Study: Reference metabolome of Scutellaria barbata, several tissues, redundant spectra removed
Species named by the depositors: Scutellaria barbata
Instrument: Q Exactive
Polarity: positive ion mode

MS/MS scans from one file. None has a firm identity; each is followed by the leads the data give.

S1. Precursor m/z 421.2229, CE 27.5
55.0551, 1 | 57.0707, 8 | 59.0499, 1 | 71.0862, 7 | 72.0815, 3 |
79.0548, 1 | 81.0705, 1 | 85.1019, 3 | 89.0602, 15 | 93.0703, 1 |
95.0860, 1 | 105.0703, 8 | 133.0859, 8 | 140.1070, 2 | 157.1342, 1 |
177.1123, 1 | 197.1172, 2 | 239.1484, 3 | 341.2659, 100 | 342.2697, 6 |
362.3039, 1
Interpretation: [M+Na]+ of C18H38O7S; a weak lead is 2-[2-(2-dodecoxyethoxy)ethoxy]ethyl hydrogen sulfate, CCCCCCCCCCCCOCCOCCOCCOS(=O)(=O)O or something close to it.
Annotated peaks: 57.0707 = C4H9+; 71.0862 = C5H11+; 89.0602 = C4H9O2+; 105.0703 = C8H9+; 133.0859 = C6H13O3+; 341.2659 = C18H38NaO4+ loss of SO3
Chance of each structure for C18H38O7S [M+Na]+: 2-[2-(2-dodecoxyethoxy)ethoxy]ethyl hydrogen sulfate, CCCCCCCCCCCCOCCOCCOCCOS(=O)(=O)O (0.68); other (0.32)

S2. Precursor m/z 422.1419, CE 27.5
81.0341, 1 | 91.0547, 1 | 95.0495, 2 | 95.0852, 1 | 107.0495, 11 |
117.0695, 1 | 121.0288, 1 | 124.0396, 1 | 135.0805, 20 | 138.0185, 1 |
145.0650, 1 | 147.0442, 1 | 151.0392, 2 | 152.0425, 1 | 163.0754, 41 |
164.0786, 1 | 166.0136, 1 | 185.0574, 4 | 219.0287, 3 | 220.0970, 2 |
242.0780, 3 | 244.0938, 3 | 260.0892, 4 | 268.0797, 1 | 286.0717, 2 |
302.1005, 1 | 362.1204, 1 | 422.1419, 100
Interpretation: Losses from the precursor: C6H10O5 to 260.0892. Small ions: 135.0805 C9H11O+, 107.0495 C7H7O+. Formula candidates: C18H25NNaO9+, score 0.22.

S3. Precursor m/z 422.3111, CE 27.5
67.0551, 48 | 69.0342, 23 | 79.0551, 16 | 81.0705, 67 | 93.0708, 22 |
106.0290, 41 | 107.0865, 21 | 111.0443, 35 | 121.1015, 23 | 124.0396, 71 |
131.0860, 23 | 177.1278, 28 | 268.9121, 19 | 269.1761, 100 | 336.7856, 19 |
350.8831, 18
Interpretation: Small ions: 131.0860 C10H11+, 124.0396 C6H6NO2+, 121.1015 C9H13+, 111.0443 C6H7O2+, 81.0705 C6H9+.

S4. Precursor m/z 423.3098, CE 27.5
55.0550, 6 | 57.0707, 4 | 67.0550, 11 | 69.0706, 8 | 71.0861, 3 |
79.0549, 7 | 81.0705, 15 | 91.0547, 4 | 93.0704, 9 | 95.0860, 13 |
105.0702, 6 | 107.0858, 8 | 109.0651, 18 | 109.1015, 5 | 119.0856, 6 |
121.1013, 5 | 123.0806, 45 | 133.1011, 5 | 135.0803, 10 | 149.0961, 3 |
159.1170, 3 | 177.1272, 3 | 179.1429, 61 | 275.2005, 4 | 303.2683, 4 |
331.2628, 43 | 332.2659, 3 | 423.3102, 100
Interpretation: Likely formula C25H42O5 ([M+H]+, ion C25H43O5+).
Annotated peaks: 55.0550 = C4H7+; 57.0707 = C4H9+; 67.0550 = C5H7+; 69.0706 = C5H9+; 71.0861 = C5H11+; 79.0549 = C6H7+; 81.0705 = C6H9+; 91.0547 = C7H7+; 93.0704 = C7H9+; 95.0860 = C7H11+; 105.0702 = C8H9+; 107.0858 = C8H11+; 109.0651 = C7H9O+; 109.1015 = C8H13+; 119.0856 = C9H11+; 121.1013 = C9H13+; 123.0806 = C8H11O+; 133.1011 = C10H13+; 135.0803 = C9H11O+; 149.0961 = C10H13O+; 159.1170 = C12H15+; 177.1272 = C12H17O+; 179.1429 = C12H19O+; 275.2005 = C18H27O2+; 303.2683 = C21H35O+; 331.2628 = C22H35O2+ loss of C3H8O3; 423.3102 = precursor
Chance of each structure for C25H42O5 [M+H]+: CCCCCc1oc(C=CCCCCCCCCC(=O)OCC(O)CO)c(C)c1C (in silico) (0.16); other (0.84)

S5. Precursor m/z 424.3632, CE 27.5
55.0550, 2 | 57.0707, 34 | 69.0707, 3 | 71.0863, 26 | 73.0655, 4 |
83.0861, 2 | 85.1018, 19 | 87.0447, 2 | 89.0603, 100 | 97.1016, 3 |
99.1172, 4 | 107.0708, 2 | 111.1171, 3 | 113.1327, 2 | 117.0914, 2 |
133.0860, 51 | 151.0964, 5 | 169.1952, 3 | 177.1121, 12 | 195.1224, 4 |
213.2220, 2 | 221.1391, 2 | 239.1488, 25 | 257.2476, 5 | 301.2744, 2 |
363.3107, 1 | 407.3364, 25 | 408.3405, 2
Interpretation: [M+NH4]+ of C22H46O6; a weak lead is Laureth-5, CCCCCCCCCCCCOCCOCCOCCOCCOCCO or something close to it.
Annotated peaks: 57.0707 = C4H9+; 71.0863 = C5H11+; 73.0655 = C4H9O+; 85.1018 = C6H13+; 99.1172 = C7H15+; 151.0964 = C6H15O4+; 239.1488 = C10H23O6+; 407.3364 = C22H47O6+ loss of NH3
Chance of each structure for C22H46O6 [M+NH4]+: Laureth-5, CCCCCCCCCCCCOCCOCCOCCOCCOCCO (0.69); CCCCCC(C)CCCCCOCCOCCOCCOCCOCCO (0.07); CCCCCCCCC(C)CCOCCOCCOCCOCCOCCO (0.06); CCCCCCC(C)CCCCOCCOCCOCCOCCOCCO (0.03); other (0.15)

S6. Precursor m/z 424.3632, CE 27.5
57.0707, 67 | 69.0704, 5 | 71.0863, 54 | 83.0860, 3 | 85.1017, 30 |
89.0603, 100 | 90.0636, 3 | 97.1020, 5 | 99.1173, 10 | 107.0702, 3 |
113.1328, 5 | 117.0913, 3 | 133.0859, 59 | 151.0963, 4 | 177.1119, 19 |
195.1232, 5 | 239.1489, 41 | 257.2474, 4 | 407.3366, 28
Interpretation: [M+NH4]+ of C22H46O6; a weak lead is Laureth-5, CCCCCCCCCCCCOCCOCCOCCOCCOCCO or something close to it.
Annotated peaks: 57.0707 = C4H9+; 69.0704 = C5H9+; 71.0863 = C5H11+; 85.1017 = C6H13+; 97.1020 = C7H13+; 99.1173 = C7H15+; 113.1328 = C8H17+; 151.0963 = C6H15O4+; 195.1232 = C8H19O5+; 239.1489 = C10H23O6+; 407.3366 = C22H47O6+ loss of NH3
Chance of each structure for C22H46O6 [M+NH4]+: Laureth-5, CCCCCCCCCCCCOCCOCCOCCOCCOCCO (0.69); CCCCCC(C)CCCCCOCCOCCOCCOCCOCCO (0.07); CCCCCCCCC(C)CCOCCOCCOCCOCCOCCO (0.06); CCCCCCC(C)CCCCOCCOCCOCCOCCOCCO (0.03); other (0.15)

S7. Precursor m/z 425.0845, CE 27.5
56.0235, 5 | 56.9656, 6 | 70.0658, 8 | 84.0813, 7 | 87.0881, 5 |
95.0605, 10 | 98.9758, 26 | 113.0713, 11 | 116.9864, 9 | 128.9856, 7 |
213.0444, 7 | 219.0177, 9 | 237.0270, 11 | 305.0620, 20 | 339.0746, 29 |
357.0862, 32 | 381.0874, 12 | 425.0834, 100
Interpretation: Small ions: 113.0713 C5H9N2O+, 95.0605 C5H7N2+, 84.0813 C5H10N+, 70.0658 C4H8N+. Commonly read as 84.0813 (lysine or pipecolate immonium), 70.0658 (proline immonium), though other structures fit.

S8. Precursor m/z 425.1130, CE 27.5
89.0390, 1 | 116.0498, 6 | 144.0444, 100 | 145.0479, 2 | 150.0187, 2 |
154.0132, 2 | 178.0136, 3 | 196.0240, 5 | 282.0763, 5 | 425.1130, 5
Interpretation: Formula candidates: C17H21N4O7S+, score 0.51; C25H17N2O5+, score 0.49. Top candidate: [M+H]+ of C17H20N4O7S. If C17H21N4O7S+: fragment formulas: 196.0240 C8H6NO5+, 144.0444 C9H6NO+, 116.0498 C8H6N+.

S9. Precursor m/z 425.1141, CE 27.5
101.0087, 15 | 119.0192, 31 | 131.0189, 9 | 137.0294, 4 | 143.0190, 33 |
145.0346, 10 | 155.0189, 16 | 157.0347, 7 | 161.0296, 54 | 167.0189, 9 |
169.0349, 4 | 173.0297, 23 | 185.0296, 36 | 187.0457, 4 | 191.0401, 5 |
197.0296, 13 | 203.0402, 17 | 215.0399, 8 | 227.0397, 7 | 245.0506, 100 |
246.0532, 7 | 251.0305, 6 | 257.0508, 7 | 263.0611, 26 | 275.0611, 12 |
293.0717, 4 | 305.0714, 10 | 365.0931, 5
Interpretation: Losses from the precursor: C6H10O5 to 263.0611, C6H12O6 to 245.0506, C12H20O10 to 101.0087. Formula candidates: C20H22N2NaO5S+, score 0.15.

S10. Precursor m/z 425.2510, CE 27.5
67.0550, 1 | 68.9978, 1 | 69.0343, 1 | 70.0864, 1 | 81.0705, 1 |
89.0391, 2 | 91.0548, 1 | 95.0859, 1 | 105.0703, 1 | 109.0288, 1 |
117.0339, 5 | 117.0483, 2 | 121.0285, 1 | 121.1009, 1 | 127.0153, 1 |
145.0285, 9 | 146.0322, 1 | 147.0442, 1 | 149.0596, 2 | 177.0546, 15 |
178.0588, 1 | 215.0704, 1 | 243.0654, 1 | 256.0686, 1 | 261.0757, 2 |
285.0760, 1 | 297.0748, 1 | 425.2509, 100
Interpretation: Small ions: 109.0288 C6H5O2+, 105.0703 C8H9+, 91.0548 C7H7+, 89.0391 C7H5+, 81.0705 C6H9+. Formula candidates: C21H38NaO7+, score 0.28.

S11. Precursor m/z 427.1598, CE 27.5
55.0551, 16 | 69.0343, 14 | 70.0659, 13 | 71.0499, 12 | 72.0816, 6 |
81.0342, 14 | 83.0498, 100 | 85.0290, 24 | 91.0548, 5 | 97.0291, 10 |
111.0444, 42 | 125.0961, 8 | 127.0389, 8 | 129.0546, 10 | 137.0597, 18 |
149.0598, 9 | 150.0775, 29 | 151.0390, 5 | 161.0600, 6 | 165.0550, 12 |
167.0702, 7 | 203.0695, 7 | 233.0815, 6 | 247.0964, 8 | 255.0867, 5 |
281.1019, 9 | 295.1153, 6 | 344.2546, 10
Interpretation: Small ions: 150.0775 C6H8N5+, 129.0546 C6H9O3+, 127.0389 C6H7O3+, 125.0961 C8H13O+, 111.0444 C6H7O2+, 91.0548 C7H7+, 85.0290 C4H5O2+, 83.0498 C5H7O+, 81.0342 C5H5O+.

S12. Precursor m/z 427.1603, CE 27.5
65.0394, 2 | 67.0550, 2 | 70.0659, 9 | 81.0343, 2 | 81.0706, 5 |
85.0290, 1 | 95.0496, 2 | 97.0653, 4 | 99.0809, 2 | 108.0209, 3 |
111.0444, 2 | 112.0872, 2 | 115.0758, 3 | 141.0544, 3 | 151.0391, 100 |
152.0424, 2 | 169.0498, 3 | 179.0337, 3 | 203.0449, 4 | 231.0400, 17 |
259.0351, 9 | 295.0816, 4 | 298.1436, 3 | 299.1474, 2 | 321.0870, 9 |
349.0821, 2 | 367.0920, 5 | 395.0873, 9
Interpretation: Tentative composition C20H27O10+.
Annotated peaks: 81.0706 = C6H9+; 97.0653 = C6H9O+; 151.0391 = C8H7O3+

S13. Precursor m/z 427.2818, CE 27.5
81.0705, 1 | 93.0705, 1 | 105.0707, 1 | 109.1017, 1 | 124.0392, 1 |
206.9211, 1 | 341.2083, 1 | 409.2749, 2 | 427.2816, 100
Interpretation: Tentative composition C25H40NaO4+.

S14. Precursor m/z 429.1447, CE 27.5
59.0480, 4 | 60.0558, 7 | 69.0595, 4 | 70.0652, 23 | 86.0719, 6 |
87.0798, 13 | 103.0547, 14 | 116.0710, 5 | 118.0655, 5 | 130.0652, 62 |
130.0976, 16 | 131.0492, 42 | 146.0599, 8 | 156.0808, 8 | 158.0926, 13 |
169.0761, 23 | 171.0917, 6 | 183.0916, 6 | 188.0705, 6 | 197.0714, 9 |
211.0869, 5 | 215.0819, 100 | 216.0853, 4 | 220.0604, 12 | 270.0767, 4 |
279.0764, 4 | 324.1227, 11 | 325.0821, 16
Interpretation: Small ions: 171.0917 C11H11N2+, 158.0926 C6H12N3O2+, 156.0808 C11H10N+, 130.0976 C5H12N3O+, 130.0652 C9H8N+, 118.0655 C8H8N+, 103.0547 C8H7+, 70.0652 C4H8N+. Commonly read as 130.0652 (indole methylene), 70.0652 (proline immonium), though other structures fit.

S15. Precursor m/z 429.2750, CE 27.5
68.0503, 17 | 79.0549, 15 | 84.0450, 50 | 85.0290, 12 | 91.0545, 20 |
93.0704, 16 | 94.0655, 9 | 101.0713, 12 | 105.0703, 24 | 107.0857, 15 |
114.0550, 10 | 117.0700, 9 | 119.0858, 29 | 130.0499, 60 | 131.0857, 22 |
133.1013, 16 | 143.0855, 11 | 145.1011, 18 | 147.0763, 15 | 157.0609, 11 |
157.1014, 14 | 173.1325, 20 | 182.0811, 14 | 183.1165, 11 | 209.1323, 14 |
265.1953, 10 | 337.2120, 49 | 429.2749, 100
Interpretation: Likely formula C25H36N2O4 ([M+H]+, ion C25H37N2O4+).
Annotated peaks: 68.0503 = C4H6N+; 79.0549 = C6H7+; 84.0450 = C4H6NO+; 85.0290 = C4H5O2+; 91.0545 = C7H7+; 93.0704 = C7H9+; 94.0655 = C6H8N+; 101.0713 = C4H9N2O+; 105.0703 = C8H9+; 107.0857 = C8H11+; 114.0550 = C5H8NO2+; 117.0700 = C9H9+; 119.0858 = C9H11+; 130.0499 = C5H8NO3+; 131.0857 = C10H11+; 133.1013 = C10H13+; 143.0855 = C11H11+; 145.1011 = C11H13+; 147.0763 = C5H11N2O3+; 157.0609 = C6H9N2O3+; 157.1014 = C12H13+; 173.1325 = C13H17+; 182.0811 = C9H12NO3+; 183.1165 = C14H15+; 209.1323 = C16H17+; 265.1953 = C20H25+; 337.2120 = C18H29N2O4+ loss of C7H8; 429.2749 = precursor

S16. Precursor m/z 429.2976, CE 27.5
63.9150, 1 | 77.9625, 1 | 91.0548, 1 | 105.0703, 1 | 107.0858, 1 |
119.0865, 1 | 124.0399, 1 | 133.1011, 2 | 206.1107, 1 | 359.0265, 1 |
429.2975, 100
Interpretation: Small ions: 133.1011 C10H13+, 124.0399 C6H6NO2+, 107.0858 C8H11+, 105.0703 C8H9+, 91.0548 C7H7+. Commonly read as 91.0548 (benzyl or tropylium), though other structures fit.

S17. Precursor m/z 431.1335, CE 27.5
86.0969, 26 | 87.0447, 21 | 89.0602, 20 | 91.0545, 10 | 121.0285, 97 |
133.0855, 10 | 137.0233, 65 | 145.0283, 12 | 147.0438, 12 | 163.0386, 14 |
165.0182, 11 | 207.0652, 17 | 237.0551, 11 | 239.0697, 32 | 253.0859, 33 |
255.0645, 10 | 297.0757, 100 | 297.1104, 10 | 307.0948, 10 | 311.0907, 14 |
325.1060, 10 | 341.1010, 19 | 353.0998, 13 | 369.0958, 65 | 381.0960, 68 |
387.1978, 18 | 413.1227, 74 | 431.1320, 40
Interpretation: Losses from the precursor: H2O to 413.1227. Small ions: 91.0545 C7H7+, 89.0602 C4H9O2+, 87.0447 C4H7O2+, 86.0969 C5H12N+. Commonly read as 89.0602 (polyethylene glycol unit), 86.0969 (leucine or isoleucine immonium), though other structures fit.

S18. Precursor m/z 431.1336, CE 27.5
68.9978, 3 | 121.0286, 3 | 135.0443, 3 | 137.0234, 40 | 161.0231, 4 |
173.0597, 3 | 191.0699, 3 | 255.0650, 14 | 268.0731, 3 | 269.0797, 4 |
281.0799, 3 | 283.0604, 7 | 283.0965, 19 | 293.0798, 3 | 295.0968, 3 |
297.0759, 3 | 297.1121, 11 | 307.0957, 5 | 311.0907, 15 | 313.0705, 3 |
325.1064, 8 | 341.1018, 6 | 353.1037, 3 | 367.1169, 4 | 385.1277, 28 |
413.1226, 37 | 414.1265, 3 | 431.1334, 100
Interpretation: Likely formula C22H22O9 ([M+H]+, ion C22H23O9+).
Annotated peaks: 68.9978 = C3HO2+; 121.0286 = C7H5O2+; 135.0443 = C8H7O2+; 137.0234 = C7H5O3+; 161.0231 = C9H5O3+; 173.0597 = C11H9O2+; 191.0699 = C11H11O3+; 255.0650 = C15H11O4+; 283.0604 = C16H11O5+; 283.0965 = C17H15O4+; 295.0968 = C18H15O4+; 297.0759 = C17H13O5+; 297.1121 = C18H17O4+; 311.0907 = C18H15O5+; 313.0705 = C17H13O6+; 325.1064 = C19H17O5+; 341.1018 = C19H17O6+ loss of C3H6O3; 353.1037 = C20H17O6+ loss of C2H6O3; 367.1169 = C21H19O6+ loss of CH2O2 + H2O; 385.1277 = C21H21O7+ loss of CH2O2; 413.1226 = C22H21O8+ loss of H2O; 431.1334 = precursor

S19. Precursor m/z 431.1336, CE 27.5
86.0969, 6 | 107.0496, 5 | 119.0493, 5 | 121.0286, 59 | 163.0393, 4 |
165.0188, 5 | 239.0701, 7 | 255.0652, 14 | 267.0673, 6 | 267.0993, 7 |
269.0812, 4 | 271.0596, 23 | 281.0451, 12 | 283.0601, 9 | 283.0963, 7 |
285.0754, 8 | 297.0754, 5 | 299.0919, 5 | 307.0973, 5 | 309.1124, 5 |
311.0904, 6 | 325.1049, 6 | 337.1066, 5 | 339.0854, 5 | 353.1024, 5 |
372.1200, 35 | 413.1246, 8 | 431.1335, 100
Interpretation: Losses from the precursor: H2O to 413.1246, C6H10O4 to 285.0754. Small ions: 107.0496 C7H7O+, 86.0969 C5H12N+.
